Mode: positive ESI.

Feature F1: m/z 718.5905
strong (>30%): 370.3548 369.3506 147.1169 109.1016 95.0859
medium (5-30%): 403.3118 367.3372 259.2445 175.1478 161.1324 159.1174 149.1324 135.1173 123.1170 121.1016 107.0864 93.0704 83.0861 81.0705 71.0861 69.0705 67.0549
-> By mass alone: 161.1324 C12H17+, 159.1174 C12H15+, 149.1324 C11H17+, 147.1169 C11H15+, 135.1173 C10H15+, 123.1170 C9H15+, 121.1016 C9H13+, 109.1016 C8H13+, 107.0864 C8H11+, 95.0859 C7H11+, 93.0704 C7H9+, 83.0861 C6H11+, 81.0705 C6H9+, 71.0861 C5H11+, 69.0705 C5H9+, 67.0549 C5H7+. No confident formula. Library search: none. Retention 937 s.

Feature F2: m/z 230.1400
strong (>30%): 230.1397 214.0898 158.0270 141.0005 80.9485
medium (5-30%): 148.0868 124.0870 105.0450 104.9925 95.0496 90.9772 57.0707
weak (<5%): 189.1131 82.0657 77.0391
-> Ion formula probably C12H16N5+. The call may need more than this one scan. Some main peaks are unassigned, so the spectrum may be mixed. Retention 1010 s.

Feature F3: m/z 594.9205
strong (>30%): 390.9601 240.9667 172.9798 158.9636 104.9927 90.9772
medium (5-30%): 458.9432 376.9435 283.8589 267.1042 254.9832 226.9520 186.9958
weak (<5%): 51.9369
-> Reads as inorganic or metal-containing ion. Retention 1010 s.

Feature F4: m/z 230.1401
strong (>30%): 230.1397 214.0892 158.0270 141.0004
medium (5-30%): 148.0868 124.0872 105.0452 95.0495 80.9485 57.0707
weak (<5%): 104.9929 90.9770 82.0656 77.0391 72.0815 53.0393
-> Ion formula probably C12H16N5+. The call may need more than this one scan. Some main peaks are unassigned, so the spectrum may be mixed. Retention 1035 s.

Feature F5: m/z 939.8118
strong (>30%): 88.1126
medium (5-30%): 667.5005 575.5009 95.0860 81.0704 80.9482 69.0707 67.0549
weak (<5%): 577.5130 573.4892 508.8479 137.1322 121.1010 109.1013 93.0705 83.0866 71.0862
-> Ion formula probably C59H107N2O6+. Another ion of the same compound would help confirm this. Retention 929 s.
Fragment ions: 67.0549 C5H7+; 69.0707 C5H9+; 81.0704 C6H9+; 88.1126 C5H14N+; 93.0705 C7H9+; 95.0860 C7H11+; 121.1010 C9H13+

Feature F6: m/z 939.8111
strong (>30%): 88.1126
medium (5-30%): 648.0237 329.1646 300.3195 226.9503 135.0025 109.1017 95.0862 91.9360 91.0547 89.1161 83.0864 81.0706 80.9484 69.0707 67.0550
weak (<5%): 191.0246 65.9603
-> Ion formula probably C59H107N2O6+. Another ion of the same compound would help confirm this. Retention 981 s.
Fragment ions: 67.0550 C5H7+; 69.0707 C5H9+; 81.0706 C6H9+; 83.0864 C6H11+; 88.1126 C5H14N+; 91.0547 C7H7+; 95.0862 C7H11+; 109.1017 C8H13+; 329.1646 C22H21N2O+

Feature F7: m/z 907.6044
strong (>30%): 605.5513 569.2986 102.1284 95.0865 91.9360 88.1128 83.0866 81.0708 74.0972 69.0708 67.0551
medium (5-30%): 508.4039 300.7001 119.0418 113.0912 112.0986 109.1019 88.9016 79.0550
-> By mass alone: 109.1019 C8H13+, 102.1284 C6H16N+, 95.0865 C7H11+, 88.1128 C5H14N+, 83.0866 C6H11+, 81.0708 C6H9+, 79.0550 C6H7+, 74.0972 C4H12N+, 69.0708 C5H9+, 67.0551 C5H7+. No confident formula. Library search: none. Retention 947 s.

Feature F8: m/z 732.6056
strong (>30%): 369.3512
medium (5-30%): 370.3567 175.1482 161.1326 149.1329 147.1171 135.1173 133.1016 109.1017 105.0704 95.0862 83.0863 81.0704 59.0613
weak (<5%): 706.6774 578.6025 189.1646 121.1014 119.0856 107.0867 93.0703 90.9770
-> By mass alone: 161.1326 C12H17+, 149.1329 C11H17+, 147.1171 C11H15+, 135.1173 C10H15+, 133.1016 C10H13+, 109.1017 C8H13+, 105.0704 C8H9+, 95.0862 C7H11+, 83.0863 C6H11+, 81.0704 C6H9+, 59.0613 C2H7N2+. No confident formula. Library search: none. Retention 983 s.

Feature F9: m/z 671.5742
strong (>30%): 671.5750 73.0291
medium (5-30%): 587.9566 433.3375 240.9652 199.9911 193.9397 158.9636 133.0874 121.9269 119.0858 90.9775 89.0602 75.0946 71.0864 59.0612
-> A weak lead: CE 18:2, C45H76O2, [M+Na]+. This scan alone may not settle the call. Retention 994 s.
Fragment ions: 71.0864 C5H11+; 73.0291 C3H5O2+; 119.0858 C9H11+; 671.5750 C45H76NaO2+ precursor

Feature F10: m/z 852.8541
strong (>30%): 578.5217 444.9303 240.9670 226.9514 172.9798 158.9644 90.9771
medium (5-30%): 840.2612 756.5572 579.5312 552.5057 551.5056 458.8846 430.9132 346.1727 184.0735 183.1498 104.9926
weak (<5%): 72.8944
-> Likely salt cluster ion: C13H14O24Na13+. Retention 1005 s.

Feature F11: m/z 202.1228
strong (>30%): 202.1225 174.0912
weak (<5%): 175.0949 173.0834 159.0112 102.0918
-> Tentatively 6-ethoxy-2,4-dimethylquinoline, CCOc1ccc2nc(C)cc(C)c2c1 (C13H15NO, [M+H]+). Retention 941 s.
Possible structures for C13H15NO [M+H]+ (probability): 6-ethoxy-2,4-dimethylquinoline, CCOc1ccc2nc(C)cc(C)c2c1, p=0.65; not listed, p=0.35
Fragment ions: 102.0918 C5H12NO+; 174.0912 C11H12NO+ (loss of C2H4); 202.1225 C13H16NO+ precursor

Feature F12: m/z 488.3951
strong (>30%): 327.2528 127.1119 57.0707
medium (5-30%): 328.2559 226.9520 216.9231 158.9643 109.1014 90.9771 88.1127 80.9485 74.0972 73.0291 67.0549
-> Ion formula probably C27H54NO6+. Retention 956 s.
Fragment ions: 57.0707 C4H9+; 67.0549 C5H7+; 73.0291 C3H5O2+; 109.1014 C8H13+; 127.1119 C8H15O+; 327.2528 C19H35O4+

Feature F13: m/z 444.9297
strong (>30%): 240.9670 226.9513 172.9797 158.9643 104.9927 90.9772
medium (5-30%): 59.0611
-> Reads as inorganic or metal-containing ion. Retention 1011 s.

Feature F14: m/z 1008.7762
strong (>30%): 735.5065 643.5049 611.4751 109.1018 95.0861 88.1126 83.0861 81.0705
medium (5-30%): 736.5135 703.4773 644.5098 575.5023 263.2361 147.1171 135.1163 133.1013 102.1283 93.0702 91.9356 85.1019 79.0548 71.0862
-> By mass alone: 147.1171 C11H15+, 133.1013 C10H13+, 109.1018 C8H13+, 102.1283 C6H16N+, 95.0861 C7H11+, 93.0702 C7H9+, 88.1126 C5H14N+, 85.1019 C6H13+, 83.0861 C6H11+, 81.0705 C6H9+, 79.0548 C6H7+, 71.0862 C5H11+. No confident formula. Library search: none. Retention 926 s.

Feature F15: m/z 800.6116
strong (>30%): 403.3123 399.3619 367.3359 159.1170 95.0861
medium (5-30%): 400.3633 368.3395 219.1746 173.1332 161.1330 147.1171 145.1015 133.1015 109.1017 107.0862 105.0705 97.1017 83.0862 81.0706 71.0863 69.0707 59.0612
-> By mass alone: 173.1332 C13H17+, 161.1330 C12H17+, 159.1170 C12H15+, 147.1171 C11H15+, 145.1015 C11H13+, 133.1015 C10H13+, 109.1017 C8H13+, 107.0862 C8H11+, 105.0705 C8H9+, 97.1017 C7H13+, 95.0861 C7H11+, 83.0862 C6H11+, 81.0706 C6H9+, 71.0863 C5H11+, 69.0707 C5H9+, 59.0612 C2H7N2+. No confident formula. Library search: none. Retention 928 s.

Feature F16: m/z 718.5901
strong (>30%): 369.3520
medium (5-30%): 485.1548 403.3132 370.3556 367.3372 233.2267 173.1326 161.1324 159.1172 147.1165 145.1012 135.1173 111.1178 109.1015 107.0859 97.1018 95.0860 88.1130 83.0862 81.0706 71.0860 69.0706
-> By mass alone: 173.1326 C13H17+, 159.1172 C12H15+, 145.1012 C11H13+, 135.1173 C10H15+, 111.1178 C8H15+, 109.1015 C8H13+, 107.0859 C8H11+, 97.1018 C7H13+, 95.0860 C7H11+, 88.1130 C5H14N+, 83.0862 C6H11+, 81.0706 C6H9+, 71.0860 C5H11+, 69.0706 C5H9+. No confident formula. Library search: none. Retention 958 s.

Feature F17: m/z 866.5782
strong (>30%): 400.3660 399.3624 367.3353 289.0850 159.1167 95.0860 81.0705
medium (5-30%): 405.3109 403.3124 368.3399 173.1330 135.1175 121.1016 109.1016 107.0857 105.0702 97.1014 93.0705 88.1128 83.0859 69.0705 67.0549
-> By mass alone: 173.1330 C13H17+, 135.1175 C10H15+, 121.1016 C9H13+, 109.1016 C8H13+, 107.0857 C8H11+, 105.0702 C8H9+, 97.1014 C7H13+, 95.0860 C7H11+, 93.0705 C7H9+, 88.1128 C5H14N+, 83.0859 C6H11+, 81.0705 C6H9+, 69.0705 C5H9+, 67.0549 C5H7+. No confident formula. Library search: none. Retention 940 s.

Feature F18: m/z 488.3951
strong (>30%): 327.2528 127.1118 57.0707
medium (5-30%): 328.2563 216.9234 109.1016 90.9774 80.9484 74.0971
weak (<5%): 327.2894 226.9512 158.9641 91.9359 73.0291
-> Ion formula probably C27H54NO6+. Retention 1034 s.
Fragment ions: 57.0707 C4H9+; 109.1016 C8H13+; 127.1118 C8H15O+; 327.2528 C19H35O4+

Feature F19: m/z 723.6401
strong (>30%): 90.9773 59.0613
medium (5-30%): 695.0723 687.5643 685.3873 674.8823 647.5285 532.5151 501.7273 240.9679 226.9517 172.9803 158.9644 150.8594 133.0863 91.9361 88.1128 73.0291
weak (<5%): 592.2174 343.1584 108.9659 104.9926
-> By mass alone: 88.1128 C5H14N+, 73.0291 C3H5O2+, 59.0613 C2H7N2+. No confident formula. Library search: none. Retention 1008 s.

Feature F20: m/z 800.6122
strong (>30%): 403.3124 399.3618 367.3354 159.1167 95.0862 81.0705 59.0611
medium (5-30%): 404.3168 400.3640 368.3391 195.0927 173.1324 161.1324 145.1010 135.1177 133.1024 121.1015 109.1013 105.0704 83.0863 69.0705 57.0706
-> By mass alone: 159.1167 C12H15+, 135.1177 C10H15+, 133.1024 C10H13+, 121.1015 C9H13+, 109.1013 C8H13+, 105.0704 C8H9+, 95.0862 C7H11+, 83.0863 C6H11+, 81.0705 C6H9+, 69.0705 C5H9+, 59.0611 C2H7N2+, 57.0706 C4H9+. No confident formula. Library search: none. Retention 971 s.

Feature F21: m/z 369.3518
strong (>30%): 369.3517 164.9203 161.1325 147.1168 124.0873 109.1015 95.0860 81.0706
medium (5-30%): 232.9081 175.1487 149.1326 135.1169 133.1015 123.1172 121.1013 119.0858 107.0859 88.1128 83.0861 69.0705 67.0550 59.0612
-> Tentatively 5-beta-cholestan-3-beta,6-beta-diol, CC(C)CCCC(C)C1CCC2C3CC(O)C4CC(O)CCC4(C)C3CCC12C or a related isomer (C27H48O2, [M+H-2H2O]+). Class: Steroids and steroid derivatives. Retention 1020 s.
Fragment ions: 67.0550 C5H7+; 69.0705 C5H9+; 81.0706 C6H9+; 83.0861 C6H11+; 95.0860 C7H11+; 107.0859 C8H11+; 109.1015 C8H13+; 119.0858 C9H11+; 121.1013 C9H13+; 123.1172 C9H15+; 133.1015 C10H13+; 135.1169 C10H15+; 147.1168 C11H15+; 149.1326 C11H17+; 161.1325 C12H17+; 175.1487 C13H19+; 369.3517 C27H45+ precursor

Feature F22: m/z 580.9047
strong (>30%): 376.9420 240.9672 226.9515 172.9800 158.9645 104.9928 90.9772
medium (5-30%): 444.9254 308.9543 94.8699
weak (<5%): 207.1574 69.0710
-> Reads as inorganic or metal-containing ion. Retention 1023 s.

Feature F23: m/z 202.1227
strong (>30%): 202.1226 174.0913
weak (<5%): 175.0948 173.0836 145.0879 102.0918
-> Tentatively 6-ethoxy-2,4-dimethylquinoline, CCOc1ccc2nc(C)cc(C)c2c1 (C13H15NO, [M+H]+). Retention 1039 s.
Possible structures for C13H15NO [M+H]+ (probability): 6-ethoxy-2,4-dimethylquinoline, CCOc1ccc2nc(C)cc(C)c2c1, p=0.66; not listed, p=0.34
Fragment ions: 174.0913 C11H12NO+ (loss of C2H4); 202.1226 C13H16NO+ precursor

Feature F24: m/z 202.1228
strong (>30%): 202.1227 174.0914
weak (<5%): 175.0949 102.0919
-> Tentatively 6-ethoxy-2,4-dimethylquinoline, CCOc1ccc2nc(C)cc(C)c2c1 (C13H15NO, [M+H]+). Retention 995 s.
Possible structures for C13H15NO [M+H]+ (probability): 6-ethoxy-2,4-dimethylquinoline, CCOc1ccc2nc(C)cc(C)c2c1, p=0.65; not listed, p=0.35
Fragment ions: 102.0919 C5H12NO+; 174.0914 C11H12NO+ (loss of C2H4); 202.1227 C13H16NO+ precursor

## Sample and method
Organism: Homo sapiens
Material: plasma
Extract: chloroform/methanol (2:1)
Data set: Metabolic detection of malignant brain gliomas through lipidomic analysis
Keywords: Malignant brain gliomas, Lipidomics
Repository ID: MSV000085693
